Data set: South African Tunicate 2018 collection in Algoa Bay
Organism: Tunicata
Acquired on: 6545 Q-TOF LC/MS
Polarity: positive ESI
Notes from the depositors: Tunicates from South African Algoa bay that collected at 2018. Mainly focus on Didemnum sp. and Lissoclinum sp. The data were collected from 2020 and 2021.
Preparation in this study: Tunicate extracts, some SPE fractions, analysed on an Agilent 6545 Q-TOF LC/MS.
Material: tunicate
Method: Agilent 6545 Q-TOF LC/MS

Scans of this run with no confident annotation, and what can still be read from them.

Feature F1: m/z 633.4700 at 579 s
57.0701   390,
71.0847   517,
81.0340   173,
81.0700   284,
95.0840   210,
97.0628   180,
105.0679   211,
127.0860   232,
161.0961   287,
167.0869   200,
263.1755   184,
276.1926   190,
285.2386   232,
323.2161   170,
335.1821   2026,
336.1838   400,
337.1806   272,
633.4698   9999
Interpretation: Best ion formula, uncertain: C36H66NaO7+.
Fragment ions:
- 57.0701 = C4H9+
- 71.0847 = C5H11+
- 81.0340 = C5H5O+
- 81.0700 = C6H9+
- 97.0628 = C4H10NaO+
- 161.0961 = C11H13O+
- 633.4698 = C36H66NaO7+ precursor

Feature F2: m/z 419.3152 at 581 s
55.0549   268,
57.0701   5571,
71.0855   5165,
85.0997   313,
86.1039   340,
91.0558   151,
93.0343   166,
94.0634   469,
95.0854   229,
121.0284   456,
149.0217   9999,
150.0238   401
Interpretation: Ion C26H43O4+, likely [M+H]+ of C26H42O4; structure open. Likely class: Benzene and substituted derivatives. This scan alone may not settle the call.
Fragment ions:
- 57.0701 = C4H9+
- 71.0855 = C5H11+
- 121.0284 = C7H5O2+
- 149.0217 = C8H5O3+
Candidates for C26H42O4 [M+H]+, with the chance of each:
- Diisononyl phthalate, CC(C)CCCCCCOC(=O)c1ccccc1C(=O)OCCCCCCC(C)C: 0.12
- Octyl decyl phthalate, CCCCCCCCCCOC(=O)c1ccccc1C(=O)OCCCCCCCC: 0.08
- Dinonyl phthalate, CCCCCCCCCOC(=O)c1ccccc1C(=O)OCCCCCCCCC: 0.03
- 1-O-heptyl 2-O-undecyl benzene-1,2-dicarboxylate, CCCCCCCCCCCOC(=O)c1ccccc1C(=O)OCCCCCCC: 0.03
- none of these: 0.74

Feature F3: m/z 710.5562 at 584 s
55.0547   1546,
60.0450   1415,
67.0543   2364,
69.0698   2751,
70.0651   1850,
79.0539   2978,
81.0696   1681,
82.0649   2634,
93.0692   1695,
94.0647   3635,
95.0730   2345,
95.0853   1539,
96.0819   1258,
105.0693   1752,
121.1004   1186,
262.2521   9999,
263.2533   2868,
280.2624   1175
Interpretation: Best ion formula, uncertain: C41H76NO8+. This scan alone may not settle the call.
Fragment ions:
- 55.0547 = C4H7+
- 67.0543 = C5H7+
- 69.0698 = C5H9+
- 79.0539 = C6H7+
- 81.0696 = C6H9+
- 93.0692 = C7H9+
- 95.0853 = C7H11+
- 105.0693 = C8H9+
- 121.1004 = C9H13+
- 262.2521 = C18H32N+
- 280.2624 = C18H34NO+

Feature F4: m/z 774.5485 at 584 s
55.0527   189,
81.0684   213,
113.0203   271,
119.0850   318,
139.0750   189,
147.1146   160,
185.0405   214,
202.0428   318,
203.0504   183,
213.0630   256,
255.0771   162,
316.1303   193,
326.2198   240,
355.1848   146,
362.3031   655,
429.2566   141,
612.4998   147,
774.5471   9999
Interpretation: Low-mass fragments fit 119.0850 C9H11+.

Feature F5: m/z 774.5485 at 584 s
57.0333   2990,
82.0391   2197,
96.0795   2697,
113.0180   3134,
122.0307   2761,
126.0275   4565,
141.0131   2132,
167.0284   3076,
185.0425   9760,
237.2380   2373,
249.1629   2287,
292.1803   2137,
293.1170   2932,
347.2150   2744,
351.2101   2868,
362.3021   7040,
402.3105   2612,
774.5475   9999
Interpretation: Low-mass fragments fit 96.0795 C6H10N+, 82.0391 C3H4N3+, 57.0333 C3H5O+.

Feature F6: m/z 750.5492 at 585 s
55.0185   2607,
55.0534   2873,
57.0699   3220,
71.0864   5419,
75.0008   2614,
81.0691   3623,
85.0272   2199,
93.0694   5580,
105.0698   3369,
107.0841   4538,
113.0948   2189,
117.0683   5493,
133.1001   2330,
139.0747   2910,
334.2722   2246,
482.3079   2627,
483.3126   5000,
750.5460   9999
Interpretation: Low-mass fragments fit 133.1001 C10H13+, 105.0698 C8H9+, 93.0694 C7H9+, 85.0272 C4H5O2+, 81.0691 C6H9+, 57.0699 C4H9+, 55.0534 C4H7+, 55.0185 C3H3O+.

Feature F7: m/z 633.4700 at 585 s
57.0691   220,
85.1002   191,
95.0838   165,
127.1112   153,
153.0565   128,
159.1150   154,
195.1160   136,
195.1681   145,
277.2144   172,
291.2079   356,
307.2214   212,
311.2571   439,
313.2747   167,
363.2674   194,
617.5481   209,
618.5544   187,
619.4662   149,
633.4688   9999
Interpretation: Low-mass fragments fit 85.1002 C6H13+, 57.0691 C4H9+.

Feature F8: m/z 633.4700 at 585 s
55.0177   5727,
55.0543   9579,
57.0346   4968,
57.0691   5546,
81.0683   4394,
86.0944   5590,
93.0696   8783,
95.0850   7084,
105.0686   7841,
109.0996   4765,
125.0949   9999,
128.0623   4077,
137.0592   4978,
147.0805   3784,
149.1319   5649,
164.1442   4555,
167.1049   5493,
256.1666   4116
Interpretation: Low-mass fragments fit 149.1319 C11H17+, 105.0686 C8H9+, 95.0850 C7H11+, 93.0696 C7H9+, 57.0691 C4H9+, 55.0543 C4H7+, 55.0177 C3H3O+.

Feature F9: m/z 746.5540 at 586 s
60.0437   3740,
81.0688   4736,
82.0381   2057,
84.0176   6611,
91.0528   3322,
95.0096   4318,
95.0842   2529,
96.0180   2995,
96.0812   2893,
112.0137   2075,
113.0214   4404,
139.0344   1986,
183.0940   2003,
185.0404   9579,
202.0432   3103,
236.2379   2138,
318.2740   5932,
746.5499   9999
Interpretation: Best ion formula, uncertain: C42H77NNaO8+.
Fragment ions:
- 60.0437 = C2H6NO+
- 81.0688 = C6H9+
- 95.0096 = C3H4NaO2+
- 95.0842 = C7H11+
- 96.0812 = C6H10N+
- 113.0214 = C3H6NaO3+
- 185.0404 = C6H10NaO5+
- 318.2740 = C19H37NNaO+
- 746.5499 = C42H77NNaO8+ precursor

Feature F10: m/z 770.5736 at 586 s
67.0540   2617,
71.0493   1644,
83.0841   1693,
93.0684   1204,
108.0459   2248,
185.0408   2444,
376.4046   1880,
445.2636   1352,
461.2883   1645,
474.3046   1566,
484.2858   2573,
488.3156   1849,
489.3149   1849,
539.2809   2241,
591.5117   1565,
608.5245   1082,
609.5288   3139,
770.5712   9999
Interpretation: Low-mass fragments fit 71.0493 C4H7O+, 67.0540 C5H7+.

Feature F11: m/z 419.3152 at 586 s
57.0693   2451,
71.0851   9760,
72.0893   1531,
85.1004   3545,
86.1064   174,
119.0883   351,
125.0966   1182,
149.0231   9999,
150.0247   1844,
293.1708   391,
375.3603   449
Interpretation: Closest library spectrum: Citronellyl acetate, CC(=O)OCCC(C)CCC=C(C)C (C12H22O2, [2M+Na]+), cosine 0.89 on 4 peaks; too weak to name it. Formula candidates: C26H43O4+ (score 0.80, explains 62%). The first would be C26H42O4 as [M+H]+. Under C26H43O4+: fragment formulas: 149.0231 C8H5O3+, 125.0966 C8H13O+, 85.1004 C6H13+, 71.0851 C5H11+, 57.0693 C4H9+.

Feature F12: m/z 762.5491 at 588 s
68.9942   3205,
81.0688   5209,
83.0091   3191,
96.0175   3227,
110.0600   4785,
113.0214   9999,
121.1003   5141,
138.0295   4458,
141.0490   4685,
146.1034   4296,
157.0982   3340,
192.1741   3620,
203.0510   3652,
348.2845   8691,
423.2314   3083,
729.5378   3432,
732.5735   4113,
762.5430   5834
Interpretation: Low-mass fragments fit 121.1003 C9H13+, 110.0600 C6H8NO+, 81.0688 C6H9+.

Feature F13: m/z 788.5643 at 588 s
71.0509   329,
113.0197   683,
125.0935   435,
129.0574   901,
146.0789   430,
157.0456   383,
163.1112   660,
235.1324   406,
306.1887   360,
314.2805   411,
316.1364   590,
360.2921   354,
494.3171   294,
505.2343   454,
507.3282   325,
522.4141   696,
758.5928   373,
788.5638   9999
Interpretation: Low-mass fragments fit 163.1112 C11H15O+.

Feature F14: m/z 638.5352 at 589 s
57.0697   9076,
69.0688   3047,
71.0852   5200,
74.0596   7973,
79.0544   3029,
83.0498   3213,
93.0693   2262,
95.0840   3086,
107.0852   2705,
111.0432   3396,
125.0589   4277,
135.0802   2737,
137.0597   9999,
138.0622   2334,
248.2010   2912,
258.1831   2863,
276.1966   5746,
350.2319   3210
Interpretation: The ion is C38H72NO6+. This scan alone may not settle the call.
Fragment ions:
- 57.0697 = C4H9+
- 69.0688 = C5H9+
- 71.0852 = C5H11+
- 74.0596 = C3H8NO+
- 79.0544 = C6H7+
- 93.0693 = C7H9+
- 107.0852 = C8H11+
- 111.0432 = C6H7O2+
- 125.0589 = C7H9O2+
- 135.0802 = C9H11O+
- 137.0597 = C8H9O2+
- 248.2010 = C16H26NO+
- 258.1831 = C17H24NO+
- 350.2319 = C20H32NO4+

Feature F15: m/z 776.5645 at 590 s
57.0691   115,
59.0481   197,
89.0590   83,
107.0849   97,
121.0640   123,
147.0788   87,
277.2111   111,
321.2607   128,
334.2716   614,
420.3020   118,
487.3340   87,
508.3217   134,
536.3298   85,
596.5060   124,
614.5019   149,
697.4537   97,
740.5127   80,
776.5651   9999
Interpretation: A weak lead: HexCer 37:3;O3, C43H79NO9, [M+Na]+.
Fragment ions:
- 57.0691 = C4H9+
- 59.0481 = C3H7O+
- 107.0849 = C8H11+
- 121.0640 = C8H9O+
- 321.2607 = C17H37O5+
- 420.3020 = C29H40O2+•
- 508.3217 = C26H47NNaO7+
- 536.3298 = C28H49NaO8+•
- 776.5651 = C43H79NNaO9+ precursor

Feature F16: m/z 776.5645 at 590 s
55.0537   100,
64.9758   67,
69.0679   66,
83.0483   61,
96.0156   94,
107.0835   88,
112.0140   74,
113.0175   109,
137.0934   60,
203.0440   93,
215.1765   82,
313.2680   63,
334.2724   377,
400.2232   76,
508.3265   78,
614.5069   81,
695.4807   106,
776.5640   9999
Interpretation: Best ion formula, uncertain: C43H79NNaO9+.
Fragment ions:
- 55.0537 = C4H7+
- 83.0483 = C5H7O+
- 137.0934 = C7H14NaO+
- 334.2724 = C21H36NO2+
- 508.3265 = C28H46NO7+
- 614.5069 = C37H69NNaO4+
- 776.5640 = C43H79NNaO9+ precursor

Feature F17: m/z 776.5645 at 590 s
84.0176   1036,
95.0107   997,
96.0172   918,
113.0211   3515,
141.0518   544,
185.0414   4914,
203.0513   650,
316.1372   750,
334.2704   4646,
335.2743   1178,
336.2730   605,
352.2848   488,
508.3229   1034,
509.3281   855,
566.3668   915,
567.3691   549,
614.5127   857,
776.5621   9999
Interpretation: A weak lead: HexCer 37:3;O3, C43H79NO9, [M+Na]+.
Fragment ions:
- 95.0107 = C3H4NaO2+
- 113.0211 = C3H6NaO3+
- 141.0518 = C5H10NaO3+
- 185.0414 = C6H10NaO5+
- 203.0513 = C6H12NaO6+
- 334.2704 = C19H37NNaO2+
- 352.2848 = C21H38NO3+
- 776.5621 = C43H79NNaO9+ precursor

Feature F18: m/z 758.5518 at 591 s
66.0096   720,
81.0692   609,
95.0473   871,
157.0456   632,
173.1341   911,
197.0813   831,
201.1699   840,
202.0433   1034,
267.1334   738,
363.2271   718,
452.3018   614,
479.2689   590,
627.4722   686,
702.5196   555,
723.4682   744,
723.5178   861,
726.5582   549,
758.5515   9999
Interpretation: Low-mass fragments fit 81.0692 C6H9+.

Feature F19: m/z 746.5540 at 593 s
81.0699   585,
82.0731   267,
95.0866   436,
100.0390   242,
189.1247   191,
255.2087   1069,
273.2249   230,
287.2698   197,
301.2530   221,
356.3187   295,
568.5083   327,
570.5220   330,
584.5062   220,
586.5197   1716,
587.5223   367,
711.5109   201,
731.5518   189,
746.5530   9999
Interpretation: A weak lead: HexCer 36:3;O2, C42H77NO8, [M+Na]+. This scan alone may not settle the call.
Fragment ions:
- 81.0699 = C6H9+
- 100.0390 = C4H6NO2+
- 189.1247 = C11H18NaO+
- 301.2530 = C21H33O+
- 568.5083 = C38H66NO2+
- 586.5197 = C38H68NO3+
- 746.5530 = C42H77NNaO8+ precursor

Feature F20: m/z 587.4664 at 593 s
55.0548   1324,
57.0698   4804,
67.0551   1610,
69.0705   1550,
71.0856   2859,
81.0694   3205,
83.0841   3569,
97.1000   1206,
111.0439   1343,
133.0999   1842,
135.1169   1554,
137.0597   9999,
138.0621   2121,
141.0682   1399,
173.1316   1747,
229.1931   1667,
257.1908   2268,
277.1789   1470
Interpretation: Best ion formula, uncertain: C37H63O5+.
Fragment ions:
- 55.0548 = C4H7+
- 57.0698 = C4H9+
- 69.0705 = C5H9+
- 71.0856 = C5H11+
- 81.0694 = C6H9+
- 97.1000 = C7H13+
- 111.0439 = C6H7O2+
- 133.0999 = C10H13+
- 135.1169 = C10H15+
- 137.0597 = C8H9O2+
- 173.1316 = C13H17+
- 229.1931 = C17H25+
- 277.1789 = C17H25O3+

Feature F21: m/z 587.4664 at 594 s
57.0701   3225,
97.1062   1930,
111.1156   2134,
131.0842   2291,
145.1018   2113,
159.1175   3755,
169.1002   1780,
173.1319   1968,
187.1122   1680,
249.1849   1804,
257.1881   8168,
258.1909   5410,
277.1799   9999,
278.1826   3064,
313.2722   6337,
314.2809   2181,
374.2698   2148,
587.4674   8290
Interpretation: Best ion formula, uncertain: C37H63O5+.
Fragment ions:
- 57.0701 = C4H9+
- 111.1156 = C8H15+
- 131.0842 = C10H11+
- 169.1002 = C13H13+
- 173.1319 = C13H17+
- 249.1849 = C16H25O2+
- 257.1881 = C18H25O+
- 277.1799 = C17H25O3+
- 313.2722 = C19H37O3+
- 587.4674 = C37H63O5+ precursor

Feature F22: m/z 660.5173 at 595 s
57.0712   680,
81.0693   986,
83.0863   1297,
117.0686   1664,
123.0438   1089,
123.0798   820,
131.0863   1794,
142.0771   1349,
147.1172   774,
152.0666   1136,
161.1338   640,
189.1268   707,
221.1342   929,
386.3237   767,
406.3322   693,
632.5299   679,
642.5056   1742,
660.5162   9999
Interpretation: Ion C38H71NNaO6+, likely [M+Na]+ of C38H71NO6; structure open. Another ion of the same compound would help confirm this.
Fragment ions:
- 81.0693 = C6H9+
- 117.0686 = C9H9+
- 123.0438 = C7H7O2+
- 123.0798 = C8H11O+
- 142.0771 = C11H10+•
- 147.1172 = C11H15+
- 189.1268 = C13H17O+
- 386.3237 = C22H44NO4+
- 406.3322 = C25H44NO3+
- 642.5056 = C38H69NNaO5+ loss of H2O
- 660.5162 = C38H71NNaO6+ precursor

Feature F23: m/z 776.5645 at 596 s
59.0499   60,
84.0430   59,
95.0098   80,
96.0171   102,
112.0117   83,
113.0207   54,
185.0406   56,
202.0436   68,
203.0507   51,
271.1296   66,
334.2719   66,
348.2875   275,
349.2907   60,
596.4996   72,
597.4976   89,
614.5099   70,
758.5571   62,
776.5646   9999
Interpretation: Likely the lipid HexCer 37:3;O3 (C43H79NO9, [M+Na]+).
Fragment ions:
- 95.0098 = C3H4NaO2+
- 113.0207 = C3H6NaO3+
- 185.0406 = C6H10NaO5+
- 203.0507 = C6H12NaO6+
- 271.1296 = C15H20NaO3+
- 596.4996 = C37H67NNaO3+
- 614.5099 = C37H69NNaO4+
- 776.5646 = C43H79NNaO9+ precursor

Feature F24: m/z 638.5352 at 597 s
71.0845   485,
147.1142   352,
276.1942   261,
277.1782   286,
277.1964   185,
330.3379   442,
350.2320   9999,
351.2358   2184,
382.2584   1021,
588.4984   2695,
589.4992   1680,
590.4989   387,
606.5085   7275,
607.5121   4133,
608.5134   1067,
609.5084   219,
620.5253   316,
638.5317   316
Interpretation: Best ion formula, uncertain: C38H72NO6+.
Fragment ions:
- 71.0845 = C5H11+
- 350.2320 = C20H32NO4+
- 382.2584 = C21H36NO5+
- 588.4984 = C37H66NO4+ loss of CH6O2
- 606.5085 = C37H68NO5+ loss of CH4O
- 607.5121 = C37H69NO5+•
- 638.5317 = C38H72NO6+ precursor

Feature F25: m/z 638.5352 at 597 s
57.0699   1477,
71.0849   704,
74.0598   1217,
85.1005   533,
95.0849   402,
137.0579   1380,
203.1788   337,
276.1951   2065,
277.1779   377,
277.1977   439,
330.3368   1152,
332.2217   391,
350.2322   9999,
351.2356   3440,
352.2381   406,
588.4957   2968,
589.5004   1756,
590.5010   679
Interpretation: Ion C38H72NO6+, likely [M+H]+ of C38H71NO6; structure open.
Fragment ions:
- 57.0699 = C4H9+
- 71.0849 = C5H11+
- 74.0598 = C3H8NO+
- 85.1005 = C6H13+
- 95.0849 = C7H11+
- 276.1951 = C17H26NO2+
- 330.3368 = C20H44NO2+
- 350.2322 = C20H32NO4+
- 588.4957 = C37H66NO4+ loss of CH6O2
